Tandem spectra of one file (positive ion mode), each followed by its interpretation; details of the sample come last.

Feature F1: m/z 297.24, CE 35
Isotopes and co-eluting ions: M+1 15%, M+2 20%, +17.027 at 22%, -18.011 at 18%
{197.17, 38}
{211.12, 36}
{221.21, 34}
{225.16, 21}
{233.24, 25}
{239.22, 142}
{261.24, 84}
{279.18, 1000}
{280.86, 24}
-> Tentative composition C18H33O3+. A better scan would help confirm this. Retention time: 4944 s.

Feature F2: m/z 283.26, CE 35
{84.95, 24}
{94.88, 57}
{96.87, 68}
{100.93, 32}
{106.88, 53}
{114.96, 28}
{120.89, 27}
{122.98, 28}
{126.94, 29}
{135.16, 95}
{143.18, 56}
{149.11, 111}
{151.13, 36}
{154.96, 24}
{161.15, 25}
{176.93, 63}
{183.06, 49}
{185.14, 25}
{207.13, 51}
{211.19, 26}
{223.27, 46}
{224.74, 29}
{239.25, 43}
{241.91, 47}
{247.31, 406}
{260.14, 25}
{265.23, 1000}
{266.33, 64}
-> Tentative composition C18H35O2+. A better scan would help confirm this. The spectrum may be mixed. Retention time: 4969 s.

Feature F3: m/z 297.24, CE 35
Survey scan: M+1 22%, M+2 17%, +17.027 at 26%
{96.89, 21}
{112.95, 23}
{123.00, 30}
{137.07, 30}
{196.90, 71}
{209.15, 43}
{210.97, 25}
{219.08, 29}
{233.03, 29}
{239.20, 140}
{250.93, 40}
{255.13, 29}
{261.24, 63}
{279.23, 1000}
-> Tentative composition C18H33O3+. This spectrum alone may not be enough to confirm it. Confidence 0.78. Retention time: 4989 s.

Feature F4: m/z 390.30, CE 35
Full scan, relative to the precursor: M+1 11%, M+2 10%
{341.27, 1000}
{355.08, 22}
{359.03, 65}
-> Tentative composition C24H40NO3+. A better scan would help confirm this. Retention time: 4996 s.

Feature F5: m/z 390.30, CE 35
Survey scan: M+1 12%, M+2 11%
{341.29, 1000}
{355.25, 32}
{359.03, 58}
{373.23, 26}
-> Tentative composition C24H40NO3+. A better scan would help confirm this. Retention time: 4998 s.

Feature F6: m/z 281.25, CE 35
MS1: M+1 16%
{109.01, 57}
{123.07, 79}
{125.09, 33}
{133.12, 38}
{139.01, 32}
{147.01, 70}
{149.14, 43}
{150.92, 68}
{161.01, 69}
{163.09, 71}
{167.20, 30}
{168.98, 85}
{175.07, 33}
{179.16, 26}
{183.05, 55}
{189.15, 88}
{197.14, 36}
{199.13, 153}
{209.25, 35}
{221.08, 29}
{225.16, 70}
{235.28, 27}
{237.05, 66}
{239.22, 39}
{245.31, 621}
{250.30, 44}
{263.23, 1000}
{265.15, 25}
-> Tentative composition C18H33O2+. This spectrum alone may not be enough to confirm it. Retention time: 5006 s.

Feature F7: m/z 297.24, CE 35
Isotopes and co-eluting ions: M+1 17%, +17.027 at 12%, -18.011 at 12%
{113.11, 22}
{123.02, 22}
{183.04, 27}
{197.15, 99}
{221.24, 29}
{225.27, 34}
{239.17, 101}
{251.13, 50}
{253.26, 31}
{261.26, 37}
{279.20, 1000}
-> Tentative composition C18H33O3+. A better scan would help confirm this. Retention time: 5014 s.

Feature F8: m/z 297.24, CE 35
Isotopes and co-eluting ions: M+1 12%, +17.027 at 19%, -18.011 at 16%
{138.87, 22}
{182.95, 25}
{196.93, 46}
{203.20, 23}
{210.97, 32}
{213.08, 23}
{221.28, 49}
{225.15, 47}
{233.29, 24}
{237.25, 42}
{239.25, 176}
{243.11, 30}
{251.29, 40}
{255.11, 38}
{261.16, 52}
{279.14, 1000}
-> Tentative composition C18H33O3+. A better scan would help confirm this. Retention time: 5015 s.

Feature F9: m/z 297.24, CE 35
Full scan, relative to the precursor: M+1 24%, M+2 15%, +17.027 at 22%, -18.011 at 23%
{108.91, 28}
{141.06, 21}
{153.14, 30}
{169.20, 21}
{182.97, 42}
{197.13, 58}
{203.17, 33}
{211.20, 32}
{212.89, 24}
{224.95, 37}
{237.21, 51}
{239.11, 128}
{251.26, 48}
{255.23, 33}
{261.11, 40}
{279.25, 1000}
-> Tentative composition C18H33O3+. A better scan would help confirm this. Retention time: 5065 s.

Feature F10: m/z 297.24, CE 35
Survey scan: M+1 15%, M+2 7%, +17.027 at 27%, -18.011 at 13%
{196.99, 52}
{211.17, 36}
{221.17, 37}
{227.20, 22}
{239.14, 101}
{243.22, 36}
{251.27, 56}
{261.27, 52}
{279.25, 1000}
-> Tentative composition C18H33O3+. A better scan would help confirm this. Retention time: 5069 s.

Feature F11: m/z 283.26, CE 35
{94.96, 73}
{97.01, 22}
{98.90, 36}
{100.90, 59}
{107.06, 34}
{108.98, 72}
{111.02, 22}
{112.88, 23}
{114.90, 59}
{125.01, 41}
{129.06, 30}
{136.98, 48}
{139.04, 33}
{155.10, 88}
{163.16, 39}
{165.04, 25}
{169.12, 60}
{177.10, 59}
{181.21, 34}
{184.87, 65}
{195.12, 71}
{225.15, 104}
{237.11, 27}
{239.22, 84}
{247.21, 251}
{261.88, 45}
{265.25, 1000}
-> Tentative composition C18H35O2+. Confidence 0.85. Retention time: 5084 s.

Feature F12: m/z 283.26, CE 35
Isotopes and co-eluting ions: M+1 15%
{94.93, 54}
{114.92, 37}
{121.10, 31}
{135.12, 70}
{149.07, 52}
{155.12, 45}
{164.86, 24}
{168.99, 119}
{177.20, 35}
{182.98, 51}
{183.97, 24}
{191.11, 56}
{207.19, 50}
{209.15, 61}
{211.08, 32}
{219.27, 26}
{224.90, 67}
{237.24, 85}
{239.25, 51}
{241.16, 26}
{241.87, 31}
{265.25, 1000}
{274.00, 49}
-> Tentative composition C18H35O2+. A better scan would help confirm this. Confidence 0.83. Retention time: 5086 s.

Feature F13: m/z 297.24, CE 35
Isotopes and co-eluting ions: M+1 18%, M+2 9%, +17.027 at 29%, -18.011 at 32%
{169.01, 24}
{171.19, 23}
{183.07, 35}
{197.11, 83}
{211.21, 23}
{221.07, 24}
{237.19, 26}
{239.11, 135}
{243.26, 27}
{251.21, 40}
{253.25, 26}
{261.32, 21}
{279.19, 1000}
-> Tentative composition C18H33O3+. A better scan would help confirm this. Retention time: 5089 s.

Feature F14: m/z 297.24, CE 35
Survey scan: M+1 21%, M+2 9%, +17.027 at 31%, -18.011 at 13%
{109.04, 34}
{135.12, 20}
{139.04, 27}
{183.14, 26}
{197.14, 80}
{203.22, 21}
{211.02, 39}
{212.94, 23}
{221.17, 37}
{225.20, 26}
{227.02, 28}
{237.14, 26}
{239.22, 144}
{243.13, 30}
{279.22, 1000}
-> Tentative composition C18H33O3+. A better scan would help confirm this. Retention time: 5092 s.

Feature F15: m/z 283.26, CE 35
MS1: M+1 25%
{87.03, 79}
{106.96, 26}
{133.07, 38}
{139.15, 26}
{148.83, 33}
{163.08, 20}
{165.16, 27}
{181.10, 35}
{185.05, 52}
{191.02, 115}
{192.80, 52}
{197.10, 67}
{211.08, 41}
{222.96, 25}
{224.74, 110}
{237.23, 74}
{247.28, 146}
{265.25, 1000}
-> Tentative composition C18H35O2+. Confidence 0.71. Retention time: 5107 s.

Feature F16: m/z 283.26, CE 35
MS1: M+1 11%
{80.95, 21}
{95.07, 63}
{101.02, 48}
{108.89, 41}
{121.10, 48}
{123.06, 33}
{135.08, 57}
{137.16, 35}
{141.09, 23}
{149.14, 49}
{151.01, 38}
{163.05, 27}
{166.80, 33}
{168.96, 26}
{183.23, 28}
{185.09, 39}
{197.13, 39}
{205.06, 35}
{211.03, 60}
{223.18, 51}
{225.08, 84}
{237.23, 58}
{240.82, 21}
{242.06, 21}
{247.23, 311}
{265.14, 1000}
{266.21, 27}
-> Tentative composition C18H35O2+. A better scan would help confirm this. Retention time: 5109 s.

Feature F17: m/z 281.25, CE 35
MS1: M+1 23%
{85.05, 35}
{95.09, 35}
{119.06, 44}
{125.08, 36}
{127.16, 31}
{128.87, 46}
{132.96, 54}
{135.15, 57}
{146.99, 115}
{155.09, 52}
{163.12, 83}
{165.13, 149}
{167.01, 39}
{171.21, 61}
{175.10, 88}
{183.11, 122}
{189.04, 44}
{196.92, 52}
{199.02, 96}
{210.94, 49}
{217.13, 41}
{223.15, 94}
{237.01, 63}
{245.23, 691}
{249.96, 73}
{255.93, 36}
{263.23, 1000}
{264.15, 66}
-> Tentative composition C18H33O2+. This spectrum alone may not be enough to confirm it. Retention time: 5133 s.

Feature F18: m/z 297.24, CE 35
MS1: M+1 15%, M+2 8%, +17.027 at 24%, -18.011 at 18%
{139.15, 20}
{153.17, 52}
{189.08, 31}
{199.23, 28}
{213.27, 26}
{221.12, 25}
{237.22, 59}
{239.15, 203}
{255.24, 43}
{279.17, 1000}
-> Tentative composition C18H33O3+. A better scan would help confirm this. Retention time: 5239 s.

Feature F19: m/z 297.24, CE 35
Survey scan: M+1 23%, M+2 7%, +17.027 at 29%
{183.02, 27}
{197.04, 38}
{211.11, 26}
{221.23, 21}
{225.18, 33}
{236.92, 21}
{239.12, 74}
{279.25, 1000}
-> Tentative composition C18H33O3+. A better scan would help confirm this. Retention time: 5241 s.

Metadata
MS platform: LTQ-FT (Thermo Fisher Scientific)
Run details: blank injection
Data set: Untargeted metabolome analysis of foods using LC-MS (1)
